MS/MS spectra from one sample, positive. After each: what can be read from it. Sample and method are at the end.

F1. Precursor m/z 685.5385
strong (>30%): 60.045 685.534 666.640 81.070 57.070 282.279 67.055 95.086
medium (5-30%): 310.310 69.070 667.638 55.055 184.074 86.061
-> Fragments with one fitting formula: 95.086 C7H11+, 86.061 C4H8NO+, 81.070 C6H9+, 69.070 C5H9+, 67.055 C5H7+, 60.045 C2H6NO+, 57.070 C4H9+, 55.055 C4H7+. Formula: undetermined. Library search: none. tR 5.4 min.

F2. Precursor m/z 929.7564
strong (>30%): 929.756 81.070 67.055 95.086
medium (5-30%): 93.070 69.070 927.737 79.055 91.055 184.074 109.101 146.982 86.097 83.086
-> Fragments with one fitting formula: 109.101 C8H13+, 95.086 C7H11+, 93.070 C7H9+, 91.055 C7H7+, 86.097 C5H12N+, 83.086 C6H11+, 81.070 C6H9+, 79.055 C6H7+, 69.070 C5H9+, 67.055 C5H7+. Formula: undetermined. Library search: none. tR 5.4 min.

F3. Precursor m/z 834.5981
strong (>30%): 86.097 [C5H12N+] 146.982 [C2H5NaO4P+] 184.073
medium (5-30%): 651.527 71.074 67.055 [C5H7+] 81.070 [C6H9+] 95.086 [C7H11+] 124.938 207.998 [C3H8NNaO6P+] 775.516 91.055 [C7H7+] 463.219 649.515
-> Ion C46H86NNaO8P+, likely [M+Na]+ of C46H86NO8P; structure open. Likely class: Glycerophospholipids. (p = 0.80). tR 5.6 min.

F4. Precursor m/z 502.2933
strong (>30%): 361.273 [C23H37O3+] 461.266 [C23H42O7P+ loss of C2H3N] 67.055 [C5H7+] 95.086 [C7H11+] 81.070 [C6H9+] 90.977 148.004 70.066 [C4H8N+] 264.268 79.055 [C6H7+] 69.070 [C5H9+] 91.054 [C7H7+] 93.070 [C7H9+]
medium (5-30%): 459.246
-> Best ion formula, uncertain: C25H45NO7P+. (p = 0.66). tR 5.7 min.

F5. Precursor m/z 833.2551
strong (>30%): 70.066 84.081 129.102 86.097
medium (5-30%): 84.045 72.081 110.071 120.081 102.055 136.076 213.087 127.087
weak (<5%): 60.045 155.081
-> Fragments with one fitting formula: 120.081 C8H10N+, 110.071 C5H8N3+, 102.055 C4H8NO2+, 86.097 C5H12N+, 84.081 C5H10N+, 84.045 C4H6NO+, 72.081 C4H10N+, 70.066 C4H8N+. Formula: undetermined. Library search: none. tR 6.1 min.

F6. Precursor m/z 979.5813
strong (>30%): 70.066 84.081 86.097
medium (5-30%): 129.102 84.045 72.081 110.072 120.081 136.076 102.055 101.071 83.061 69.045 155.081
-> Fragments with one fitting formula: 120.081 C8H10N+, 110.072 C5H8N3+, 102.055 C4H8NO2+, 101.071 C4H9N2O+, 86.097 C5H12N+, 84.081 C5H10N+, 84.045 C4H6NO+, 83.061 C4H7N2+, 72.081 C4H10N+, 70.066 C4H8N+, 69.045 C3H5N2+. Formula: undetermined. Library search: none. tR 6.1 min.

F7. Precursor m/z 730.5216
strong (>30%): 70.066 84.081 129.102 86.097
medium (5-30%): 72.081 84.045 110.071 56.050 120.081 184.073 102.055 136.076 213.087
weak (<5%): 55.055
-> Fragments with one fitting formula: 120.081 C8H10N+, 110.071 C5H8N3+, 102.055 C4H8NO2+, 86.097 C5H12N+, 84.081 C5H10N+, 84.045 C4H6NO+, 72.081 C4H10N+, 70.066 C4H8N+, 56.050 C3H6N+. Formula: undetermined. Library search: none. tR 6.1 min.

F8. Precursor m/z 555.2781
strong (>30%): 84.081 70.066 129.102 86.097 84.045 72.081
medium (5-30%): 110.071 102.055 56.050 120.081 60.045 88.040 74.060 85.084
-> Fragments with one fitting formula: 120.081 C8H10N+, 110.071 C5H8N3+, 102.055 C4H8NO2+, 88.040 C3H6NO2+, 86.097 C5H12N+, 84.081 C5H10N+, 84.045 C4H6NO+, 74.060 C3H8NO+, 72.081 C4H10N+, 70.066 C4H8N+, 60.045 C2H6NO+, 56.050 C3H6N+. Formula: undetermined. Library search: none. tR 6.2 min.

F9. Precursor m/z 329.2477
strong (>30%): 329.247 [C22H33O2+ (precursor)] 72.081 81.070 [C6H9+] 67.055 [C5H7+] 95.086 [C7H11+] 57.071 [C4H9+] 91.055 [C7H7+] 93.070 [C7H9+] 119.086 [C9H11+] 121.101 [C9H13+] 71.086 [C5H11+]
medium (5-30%): 107.086 [C8H11+] 105.070 [C8H9+] 131.085 [C10H11+]
-> The ion is C22H33O2+. (p = 1.00). tR 6.5 min.

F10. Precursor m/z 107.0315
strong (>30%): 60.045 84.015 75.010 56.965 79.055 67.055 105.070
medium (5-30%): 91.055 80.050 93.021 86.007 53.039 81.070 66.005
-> Formula: undetermined. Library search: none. tR 6.7 min.

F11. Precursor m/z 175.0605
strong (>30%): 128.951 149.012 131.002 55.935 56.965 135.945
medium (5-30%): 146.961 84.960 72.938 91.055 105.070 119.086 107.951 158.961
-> Fragments with one fitting formula: 105.070 C8H9+. Formula: undetermined. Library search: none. tR 6.7 min.

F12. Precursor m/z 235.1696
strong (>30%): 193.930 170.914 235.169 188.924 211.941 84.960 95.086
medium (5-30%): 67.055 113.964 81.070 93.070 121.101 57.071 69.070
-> The ion is C15H23O2+. tR 6.7 min.

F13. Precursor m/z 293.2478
strong (>30%): 81.070 [C6H9+] 95.086 [C7H11+] 67.055 [C5H7+] 69.070 [C5H9+] 109.101 [C8H13+] 263.236 [C18H31O+ loss of CH2O] 245.226 [C18H29+ loss of CH4O2] 83.086 [C6H11+] 55.055 [C4H7+]
medium (5-30%): 97.102 [C7H13+] 93.070 [C7H9+] 123.117 [C9H15+] 121.101 [C9H13+] 79.055 [C6H7+]
-> Tentatively the lipid FA 18:3 methyl ester (C19H32O2, [M+H]+). (p = 0.56). tR 7.3 min.

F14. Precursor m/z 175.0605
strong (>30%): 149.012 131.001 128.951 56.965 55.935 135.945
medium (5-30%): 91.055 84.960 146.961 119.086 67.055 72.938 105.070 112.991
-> Fragments with one fitting formula: 105.070 C8H9+, 67.055 C5H7+. Formula: undetermined. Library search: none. tR 7.4 min.

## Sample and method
Source: Mus musculus
MS platform: Q Exactive Plus
Run details: health: uninfected; intestine segment position: A; treatment: none (uninfected); time: 10 days of treatment; material: large intestine tissue
Data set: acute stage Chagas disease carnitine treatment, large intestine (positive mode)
